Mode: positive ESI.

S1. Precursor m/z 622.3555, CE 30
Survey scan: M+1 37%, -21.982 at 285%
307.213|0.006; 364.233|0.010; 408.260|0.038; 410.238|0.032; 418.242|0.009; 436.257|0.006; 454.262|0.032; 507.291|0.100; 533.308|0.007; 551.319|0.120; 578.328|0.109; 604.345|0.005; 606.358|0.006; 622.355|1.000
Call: C27H49N7NaO8+; most likely C27H49N7O8 as [M+Na]+. No structure assigned. This ion alone may not settle the call. RT 9.0 min.
Assigned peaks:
410.238 C17H33N5NaO5+
454.262 C16H36N7O8+
507.291 C22H40N6NaO6+
533.308 C24H42N6NaO6+ (loss of C3H7NO2)
578.328 C25H45N7NaO7+ (loss of C2H4O)
604.345 C27H47N7NaO7+ (loss of H2O)
622.355 C27H49N7NaO8+ (precursor)

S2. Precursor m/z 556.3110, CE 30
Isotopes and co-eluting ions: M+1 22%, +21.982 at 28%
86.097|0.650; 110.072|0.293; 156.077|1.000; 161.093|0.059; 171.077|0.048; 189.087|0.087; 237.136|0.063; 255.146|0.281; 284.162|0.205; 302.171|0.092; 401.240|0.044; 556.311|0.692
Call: Small ions: 161.093 C6H13N2O3+, 156.077 C6H10N3O2+, 110.072 C5H8N3+, 86.097 C5H12N+. Possible markers: 110.072 (histidine immonium), 86.097 (leucine or isoleucine immonium). RT 9.1 min.

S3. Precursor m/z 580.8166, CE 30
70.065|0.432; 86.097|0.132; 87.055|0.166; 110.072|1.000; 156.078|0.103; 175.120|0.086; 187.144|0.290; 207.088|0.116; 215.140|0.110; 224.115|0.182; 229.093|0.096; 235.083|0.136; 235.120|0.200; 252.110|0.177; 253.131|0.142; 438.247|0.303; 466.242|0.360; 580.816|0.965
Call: Small ions: 156.078 C6H10N3O2+, 110.072 C5H8N3+, 87.055 C3H7N2O+, 86.097 C5H12N+, 70.065 C4H8N+. Possible markers: 110.072 (histidine immonium), 70.065 (proline immonium). The spectrum may be mixed. RT 9.1 min.

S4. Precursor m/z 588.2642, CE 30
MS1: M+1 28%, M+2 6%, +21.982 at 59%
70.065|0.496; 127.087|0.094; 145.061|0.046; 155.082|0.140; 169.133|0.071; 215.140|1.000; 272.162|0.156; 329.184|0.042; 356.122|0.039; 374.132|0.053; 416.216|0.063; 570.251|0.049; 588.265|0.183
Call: Small ions: 155.082 C7H11N2O2+, 127.087 C6H11N2O+, 70.065 C4H8N+. Possible markers: 70.065 (proline immonium). RT 9.2 min.

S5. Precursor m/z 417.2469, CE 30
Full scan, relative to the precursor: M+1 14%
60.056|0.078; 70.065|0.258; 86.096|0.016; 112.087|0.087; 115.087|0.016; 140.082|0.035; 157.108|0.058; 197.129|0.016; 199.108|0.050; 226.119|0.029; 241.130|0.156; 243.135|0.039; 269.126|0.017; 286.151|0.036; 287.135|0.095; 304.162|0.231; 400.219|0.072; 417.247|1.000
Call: Tentatively Arg-Glu-Ile, CCC(C)C(NC(=O)C(CCC(=O)O)NC(=O)C(N)CCCN=C(N)N)C(=O)O or a related isomer (C17H32N6O6, [M+H]+). RT 9.2 min.
Assigned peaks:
70.065 C4H8N+
86.096 C5H12N+
112.087 C5H10N3+
115.087 C5H11N2O+
140.082 C6H10N3O+
157.108 C6H13N4O+
197.129 C10H17N2O2+
199.108 C9H15N2O3+
226.119 C10H16N3O3+
241.130 C10H17N4O3+
269.126 C11H17N4O4+
286.151 C11H20N5O4+
287.135 C11H19N4O5+
304.162 C11H22N5O5+
417.247 C17H33N6O6+ (precursor)
Possible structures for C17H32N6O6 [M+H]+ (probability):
Arg-Glu-Ile, CCC(C)C(NC(=O)C(CCC(=O)O)NC(=O)C(N)CCCN=C(N)N)C(=O)O 0.18
Arg-Glu-Leu, CC(C)CC(NC(=O)C(CCC(=O)O)NC(=O)C(N)CCCN=C(N)N)C(=O)O 0.11
something else 0.71

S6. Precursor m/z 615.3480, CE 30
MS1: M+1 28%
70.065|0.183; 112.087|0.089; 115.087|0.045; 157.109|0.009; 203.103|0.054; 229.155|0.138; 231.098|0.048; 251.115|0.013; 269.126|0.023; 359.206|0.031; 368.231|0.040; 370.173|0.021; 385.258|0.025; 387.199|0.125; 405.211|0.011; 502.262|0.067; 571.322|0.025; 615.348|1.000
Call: Small ions: 157.109 C6H13N4O+, 115.087 C5H11N2O+, 112.087 C5H10N3+, 70.065 C4H8N+. Possible markers: 70.065 (proline immonium). RT 9.2 min.

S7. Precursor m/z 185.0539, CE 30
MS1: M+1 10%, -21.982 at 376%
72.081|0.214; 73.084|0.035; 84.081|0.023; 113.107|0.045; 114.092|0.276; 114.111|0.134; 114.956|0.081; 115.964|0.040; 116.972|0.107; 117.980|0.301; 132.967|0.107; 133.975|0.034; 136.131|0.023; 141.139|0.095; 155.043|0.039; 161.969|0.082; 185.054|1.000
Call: Mass differences fit CH2O to 155.043. RT 9.3 min.

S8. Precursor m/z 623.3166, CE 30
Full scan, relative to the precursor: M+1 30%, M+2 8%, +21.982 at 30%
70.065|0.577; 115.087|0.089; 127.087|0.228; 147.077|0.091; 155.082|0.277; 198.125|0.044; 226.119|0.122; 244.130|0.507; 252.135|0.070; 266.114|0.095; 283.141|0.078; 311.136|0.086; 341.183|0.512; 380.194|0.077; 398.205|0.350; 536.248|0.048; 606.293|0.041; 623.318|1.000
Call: Best ion formula, uncertain: C27H43N8O9+. RT 9.4 min.
Assigned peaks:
70.065 C4H8N+
115.087 C5H11N2O+
127.087 C6H11N2O+
147.077 C5H11N2O3+
155.082 C7H11N2O2+
198.125 C9H16N3O2+
226.119 C10H16N3O3+
244.130 C10H18N3O4+
252.135 C12H18N3O3+
266.114 C12H16N3O4+
283.141 C12H19N4O4+
311.136 C13H19N4O5+
341.183 C15H25N4O5+
380.194 C17H26N5O5+
398.205 C17H28N5O6+
536.248 C23H34N7O8+ (loss of C4H9NO)
623.318 C27H43N8O9+ (precursor)

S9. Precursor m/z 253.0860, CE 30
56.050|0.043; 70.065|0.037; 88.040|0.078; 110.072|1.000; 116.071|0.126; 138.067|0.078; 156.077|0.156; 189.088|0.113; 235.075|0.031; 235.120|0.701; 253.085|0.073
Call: Small ions: 138.067 C6H8N3O+, 116.071 C5H10NO2+, 110.072 C5H8N3+, 88.040 C3H6NO2+. Possible markers: 110.072 (histidine immonium). The spectrum may be mixed. RT 9.4 min.

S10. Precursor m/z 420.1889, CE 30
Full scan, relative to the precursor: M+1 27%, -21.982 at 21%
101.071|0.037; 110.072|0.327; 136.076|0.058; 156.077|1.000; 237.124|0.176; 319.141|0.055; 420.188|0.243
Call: Tentatively CC(O)C(N)C(=O)NC(Cc1ccc(O)cc1)C(=O)NC(Cc1cnc[nH]1)C(=O)O or a related isomer (C19H25N5O6, [M+H]+). Likely class: Polypeptides. RT 9.4 min.
Assigned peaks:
110.072 C5H8N3+
136.076 C8H10NO+
156.077 C6H10N3O2+
237.124 C12H17N2O3+
319.141 C15H19N4O4+
420.188 C19H26N5O6+ (precursor)
Possible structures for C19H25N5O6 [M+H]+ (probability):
CC(O)C(N)C(=O)NC(Cc1ccc(O)cc1)C(=O)NC(Cc1cnc[nH]1)C(=O)O 0.53
something else 0.47

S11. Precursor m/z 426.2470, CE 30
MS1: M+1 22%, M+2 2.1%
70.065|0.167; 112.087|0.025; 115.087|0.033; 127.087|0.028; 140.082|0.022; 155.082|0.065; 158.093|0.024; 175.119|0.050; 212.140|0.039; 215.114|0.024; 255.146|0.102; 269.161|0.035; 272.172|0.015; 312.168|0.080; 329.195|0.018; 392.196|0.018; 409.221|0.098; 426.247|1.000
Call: Best ion formula, uncertain: C18H32N7O5+. RT 9.4 min.
Assigned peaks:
70.065 C4H8N+
112.087 C5H10N3+
115.087 C5H11N2O+
127.087 C6H11N2O+
140.082 C6H10N3O+
155.082 C7H11N2O2+
158.093 C6H12N3O2+
175.119 C6H15N4O2+
212.140 C10H18N3O2+
215.114 C8H15N4O3+
255.146 C11H19N4O3+
269.161 C12H21N4O3+
272.172 C11H22N5O3+
312.168 C13H22N5O4+
329.195 C15H27N3O5+•
409.221 C18H29N6O5+ (loss of NH3)
426.247 C18H32N7O5+ (precursor)
Possible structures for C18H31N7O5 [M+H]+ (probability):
NCC(=O)N1CCCC1C(=O)NC(CCCN=C(N)N)C(=O)N1CCCC1C(=O)O 0.29
N=C(N)NCCCC(NC(=O)C1CCCN1C(=O)CNC(=O)C1CCCN1)C(=O)O (in silico) 0.05
N=C(N)NCCCC(NC(=O)C1CCCN1C(=O)C1CCCN1C(=O)CN)C(=O)O (in silico) 0.03
something else 0.63

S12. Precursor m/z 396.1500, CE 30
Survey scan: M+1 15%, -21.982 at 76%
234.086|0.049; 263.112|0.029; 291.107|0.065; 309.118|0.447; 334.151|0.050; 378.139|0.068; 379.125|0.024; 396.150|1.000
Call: Mass differences fit H2O to 378.139. RT 9.4 min.

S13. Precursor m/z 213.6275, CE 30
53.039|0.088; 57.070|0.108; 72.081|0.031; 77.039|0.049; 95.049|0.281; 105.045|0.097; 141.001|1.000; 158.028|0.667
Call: Not annotated. The spectrum may be mixed. RT 9.4 min.

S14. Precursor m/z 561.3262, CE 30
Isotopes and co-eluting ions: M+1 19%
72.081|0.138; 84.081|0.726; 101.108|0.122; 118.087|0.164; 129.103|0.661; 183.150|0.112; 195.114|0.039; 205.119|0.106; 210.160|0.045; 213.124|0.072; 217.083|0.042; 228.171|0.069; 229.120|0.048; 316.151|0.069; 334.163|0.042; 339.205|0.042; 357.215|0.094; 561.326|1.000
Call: Best ion formula, uncertain: C24H45N6O9+. RT 9.4 min.
Assigned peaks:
72.081 C4H10N+
84.081 C5H10N+
101.108 C5H13N2+
118.087 C5H12NO2+
129.103 C6H13N2O+
183.150 C10H19N2O+
195.114 C10H15N2O2+
205.119 C8H17N2O4+
210.160 C11H20N3O+
213.124 C10H17N2O3+
217.083 C8H13N2O5+
228.171 C11H22N3O2+
316.151 C13H22N3O6+
334.163 C13H24N3O7+
357.215 C16H29N4O5+
561.326 C24H45N6O9+ (precursor)

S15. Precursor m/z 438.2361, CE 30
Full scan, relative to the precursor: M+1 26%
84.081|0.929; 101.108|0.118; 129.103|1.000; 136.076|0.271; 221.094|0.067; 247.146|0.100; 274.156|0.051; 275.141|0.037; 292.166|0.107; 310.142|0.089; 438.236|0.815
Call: C20H32N5O6+; most likely C20H31N5O6 as [M+H]+. No structure assigned. RT 9.4 min.
Assigned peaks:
84.081 C5H10N+
101.108 C5H13N2+
129.103 C6H13N2O+
136.076 C8H10NO+
221.094 C11H13N2O3+
247.146 C14H19N2O2+
274.156 C15H20N3O2+
292.166 C15H22N3O3+
438.236 C20H32N5O6+ (precursor)
Possible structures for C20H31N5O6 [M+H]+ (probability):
Lys-Tyr-Gln, NCCCCC(N)C(=O)NC(Cc1ccc(O)cc1)C(=O)NC(CCC(N)=O)C(=O)O 0.13
Gln-Lys-Tyr, NCCCCC(NC(=O)C(N)CCC(N)=O)C(=O)NC(Cc1ccc(O)cc1)C(=O)O 0.09
Tyr-Lys-Gln, NCCCCC(NC(=O)C(N)Cc1ccc(O)cc1)C(=O)NC(CCC(N)=O)C(=O)O 0.09
CC(NC(=O)C(CCCCN)NC(=O)C(N)Cc1ccc(O)cc1)C(=O)NCC(=O)O 0.05
something else 0.64

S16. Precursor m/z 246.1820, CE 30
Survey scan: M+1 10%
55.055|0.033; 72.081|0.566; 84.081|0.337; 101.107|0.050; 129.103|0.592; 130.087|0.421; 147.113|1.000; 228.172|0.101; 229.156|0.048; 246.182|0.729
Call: Tentatively Valyllysine, CC(C)C(N)C(=O)NC(CCCCN)C(=O)O or a related isomer (C11H23N3O3, [M+H]+). RT 9.4 min.
Assigned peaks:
72.081 C4H10N+
84.081 C5H10N+
101.107 C5H13N2+
129.103 C6H13N2O+
130.087 C6H12NO2+
147.113 C6H15N2O2+ (loss of C5H9NO)
228.172 C11H22N3O2+ (loss of H2O)
229.156 C11H21N2O3+ (loss of NH3)
246.182 C11H24N3O3+ (precursor)
Possible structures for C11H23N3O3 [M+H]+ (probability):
Valyllysine, CC(C)C(N)C(=O)NC(CCCCN)C(=O)O 0.62
something else 0.38

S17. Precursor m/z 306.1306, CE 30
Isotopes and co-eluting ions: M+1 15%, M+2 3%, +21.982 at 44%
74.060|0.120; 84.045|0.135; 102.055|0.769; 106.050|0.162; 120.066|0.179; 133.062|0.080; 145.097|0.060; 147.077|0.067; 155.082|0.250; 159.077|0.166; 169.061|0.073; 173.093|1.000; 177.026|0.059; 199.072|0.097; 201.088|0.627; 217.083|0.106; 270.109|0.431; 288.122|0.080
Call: Likely Glu-Ala-Ser, CC(NC(=O)C(N)CCC(=O)O)C(=O)NC(CO)C(=O)O or a close isomer (C11H19N3O7, [M+H]+). Likely class: Polypeptides. RT 9.5 min.
Assigned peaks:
74.060 C3H8NO+
84.045 C4H6NO+
102.055 C4H8NO2+
106.050 C3H8NO3+
120.066 C4H10NO3+
133.062 C4H9N2O3+
145.097 C6H13N2O2+
147.077 C5H11N2O3+
155.082 C7H11N2O2+
159.077 C6H11N2O3+
169.061 C7H9N2O3+
173.093 C7H13N2O3+
199.072 C8H11N2O4+
201.088 C8H13N2O4+
217.083 C8H13N2O5+ (loss of C3H7NO2)
270.109 C11H16N3O5+ (loss of 2 H2O)
Possible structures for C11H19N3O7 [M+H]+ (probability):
Glu-Ala-Ser, CC(NC(=O)C(N)CCC(=O)O)C(=O)NC(CO)C(=O)O 0.79
something else 0.21

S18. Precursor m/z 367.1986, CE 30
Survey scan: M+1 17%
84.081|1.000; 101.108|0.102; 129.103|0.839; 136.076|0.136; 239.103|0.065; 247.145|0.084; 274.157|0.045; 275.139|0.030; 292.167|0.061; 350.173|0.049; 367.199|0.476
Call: Tentatively Lys-Tyr-Gly, NCCCCC(N)C(=O)NC(Cc1ccc(O)cc1)C(=O)NCC(=O)O or a related isomer (C17H26N4O5, [M+H]+). RT 9.5 min.
Assigned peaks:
84.081 C5H10N+
101.108 C5H13N2+
129.103 C6H13N2O+
136.076 C8H10NO+
239.103 C11H15N2O4+
247.145 C14H19N2O2+
274.157 C15H20N3O2+ (loss of C2H7NO3)
292.167 C15H22N3O3+ (loss of C2H5NO2)
350.173 C17H24N3O5+ (loss of NH3)
367.199 C17H27N4O5+ (precursor)
Possible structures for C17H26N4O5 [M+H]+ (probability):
Lys-Tyr-Gly, NCCCCC(N)C(=O)NC(Cc1ccc(O)cc1)C(=O)NCC(=O)O 0.63
something else 0.37

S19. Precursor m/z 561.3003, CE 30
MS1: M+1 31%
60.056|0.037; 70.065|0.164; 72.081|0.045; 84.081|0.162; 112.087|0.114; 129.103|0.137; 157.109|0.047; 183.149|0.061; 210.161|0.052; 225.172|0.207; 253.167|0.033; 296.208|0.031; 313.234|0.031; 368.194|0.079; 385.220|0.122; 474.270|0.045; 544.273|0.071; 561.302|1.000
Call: Candidate ion formulas, none certain: C22H41N8O9+ 0.52. Top candidate: [M+H]+ of C22H40N8O9. Assuming C22H41N8O9+: main product ions: 544.273 C22H38N7O9+, 368.194 C16H26N5O5+, 296.208 C14H26N5O2+, 253.167 C12H21N4O2+, 225.172 C11H21N4O+, 210.161 C11H20N3O+, 183.149 C10H19N2O+, 157.109 C6H13N4O+, 129.103 C6H13N2O+, 112.087 C5H10N3+, 84.081 C5H10N+, 72.081 C4H10N+, 70.065 C4H8N+. Mass differences fit NH3 to 544.273. RT 9.5 min.

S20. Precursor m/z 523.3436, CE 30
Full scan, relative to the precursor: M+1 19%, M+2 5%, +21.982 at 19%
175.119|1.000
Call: Candidate ion formulas, none certain: C27H48N4O4P+ 0.23. RT 9.6 min.

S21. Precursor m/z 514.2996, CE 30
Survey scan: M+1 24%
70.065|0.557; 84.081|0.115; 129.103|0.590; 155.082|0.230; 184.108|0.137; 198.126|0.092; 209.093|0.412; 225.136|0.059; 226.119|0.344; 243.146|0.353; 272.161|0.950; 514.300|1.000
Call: Best ion formula, uncertain: C22H40N7O7+. RT 9.6 min.
Assigned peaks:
70.065 C4H8N+
84.081 C5H10N+
129.103 C6H13N2O+
155.082 C7H11N2O2+
184.108 C8H14N3O2+
209.093 C10H13N2O3+
225.136 C10H17N4O2+
226.119 C10H16N3O3+
243.146 C10H19N4O3+
272.161 C12H22N3O4+
514.300 C22H40N7O7+ (precursor)

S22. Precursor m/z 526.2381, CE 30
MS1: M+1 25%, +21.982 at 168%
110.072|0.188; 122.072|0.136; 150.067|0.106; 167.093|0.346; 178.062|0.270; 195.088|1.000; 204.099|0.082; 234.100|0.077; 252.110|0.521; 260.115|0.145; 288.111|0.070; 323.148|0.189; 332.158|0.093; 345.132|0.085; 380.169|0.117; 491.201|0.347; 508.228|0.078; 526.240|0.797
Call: Mass differences fit H2O + NH3 to 491.201. Small ions: 167.093 C7H11N4O+, 122.072 C6H8N3+, 110.072 C5H8N3+. Possible markers: 110.072 (histidine immonium). RT 9.7 min.

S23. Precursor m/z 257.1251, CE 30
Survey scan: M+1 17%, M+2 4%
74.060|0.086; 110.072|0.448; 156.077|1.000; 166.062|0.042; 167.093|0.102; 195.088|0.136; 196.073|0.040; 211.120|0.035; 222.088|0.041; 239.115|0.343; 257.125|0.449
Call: Tentatively Thr-His, CC(O)C(N)C(=O)NC(Cc1cnc[nH]1)C(=O)O or a related isomer (C10H16N4O4, [M+H]+). RT 9.8 min.
Assigned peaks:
74.060 C3H8NO+
110.072 C5H8N3+
156.077 C6H10N3O2+
166.062 C7H8N3O2+ (loss of C3H9NO2)
167.093 C7H11N4O+ (loss of C3H6O3)
195.088 C8H11N4O2+ (loss of C2H6O2)
222.088 C10H12N3O3+ (loss of H2O + NH3)
239.115 C10H15N4O3+ (loss of H2O)
257.125 C10H17N4O4+ (precursor)
Possible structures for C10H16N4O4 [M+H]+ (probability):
Thr-His, CC(O)C(N)C(=O)NC(Cc1cnc[nH]1)C(=O)O 0.69
something else 0.31

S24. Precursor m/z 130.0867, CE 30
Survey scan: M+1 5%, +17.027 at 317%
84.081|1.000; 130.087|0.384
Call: C6H12NO2+; most likely C6H11NO2 as [M+H]+. No structure assigned. A better scan would help confirm this. RT 9.8 min.
Assigned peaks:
84.081 C5H10N+ (loss of CH2O2)
130.087 C6H12NO2+ (precursor)
Possible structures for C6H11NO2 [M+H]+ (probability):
cycloleucine, NC1(C(=O)O)CCCC1 0.10
Pipecolic acid, O=C(O)C1CCCCN1 0.03
something else 0.87

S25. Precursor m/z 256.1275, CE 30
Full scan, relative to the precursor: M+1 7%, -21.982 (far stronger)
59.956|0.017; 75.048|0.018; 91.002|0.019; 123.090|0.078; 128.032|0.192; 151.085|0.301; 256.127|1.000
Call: Best ion formula, uncertain: C9H19N3NaO4+. RT 10.0 min.
Assigned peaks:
91.002 C2H3O4+
123.090 C5H12N2Na+
128.032 C3H7NNaO3+
151.085 C6H12N2NaO+
256.127 C9H19N3NaO4+ (precursor)

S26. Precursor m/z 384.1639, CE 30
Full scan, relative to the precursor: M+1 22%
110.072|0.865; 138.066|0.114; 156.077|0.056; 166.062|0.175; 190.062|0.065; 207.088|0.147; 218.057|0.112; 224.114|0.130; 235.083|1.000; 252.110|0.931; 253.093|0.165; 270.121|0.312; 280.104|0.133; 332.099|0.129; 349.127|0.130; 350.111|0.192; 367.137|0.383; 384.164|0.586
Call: C14H22N7O6+; most likely C14H21N7O6 as [M+H]+. No structure assigned. RT 10.1 min.
Assigned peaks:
110.072 C5H8N3+
138.066 C6H8N3O+
156.077 C6H10N3O2+
166.062 C7H8N3O2+
190.062 C9H8N3O2+
207.088 C9H11N4O2+
218.057 C10H8N3O3+
235.083 C10H11N4O3+
252.110 C10H14N5O3+
253.093 C10H13N4O4+
270.121 C10H16N5O4+
349.127 C14H17N6O5+ (loss of H2O + NH3)
367.137 C14H19N6O6+ (loss of NH3)
384.164 C14H22N7O6+ (precursor)
Possible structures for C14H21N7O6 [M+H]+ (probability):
NC(=O)CC(N)C(=O)NC(Cc1cnc[nH]1)C(=O)NC(CC(N)=O)C(=O)O 0.17
NC(=O)CC(NC(=O)C(CC(N)=O)NC(=O)C(N)Cc1cnc[nH]1)C(=O)O 0.16
NC(=O)CC(NC(=O)C(N)Cc1cnc[nH]1)C(=O)NC(CC(=O)O)C(N)=O (in silico) 0.03
something else 0.64

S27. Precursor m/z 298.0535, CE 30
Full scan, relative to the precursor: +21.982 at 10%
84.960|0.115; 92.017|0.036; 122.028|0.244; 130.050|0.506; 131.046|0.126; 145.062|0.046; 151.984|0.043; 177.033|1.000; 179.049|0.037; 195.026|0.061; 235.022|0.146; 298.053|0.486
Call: Likely Cystinylglycine, NC(CSSCC(N)C(=O)NCC(=O)O)C(=O)O or a close isomer (C8H15N3O5S2, [M+H]+). Likely class: Carboxylic acids and derivatives. RT 10.2 min.
Assigned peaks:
122.028 C3H8NO2S+
130.050 C5H8NO3+
131.046 C4H7N2O3+
145.062 C5H9N2O3+
151.984 C3H6NO2S2+
177.033 C5H9N2O3S+
195.026 C5H11N2O2S2+
235.022 C7H11N2O3S2+ (loss of CH5NO2)
298.053 C8H16N3O5S2+ (precursor)
Possible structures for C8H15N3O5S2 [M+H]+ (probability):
Cystinylglycine, NC(CSSCC(N)C(=O)NCC(=O)O)C(=O)O 0.80
NCC(=O)NC(CSSCC(N)C(=O)O)C(=O)O 0.09
something else 0.11

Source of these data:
Organism or sample type: Homo sapiens
Instrument: Thermo Q Exactive Plus Orbitrap
Method: HILIC, positive mode
Material: jejunum lumen supernatant
Time: time point 3
Run details: factor: Time point 3
Study: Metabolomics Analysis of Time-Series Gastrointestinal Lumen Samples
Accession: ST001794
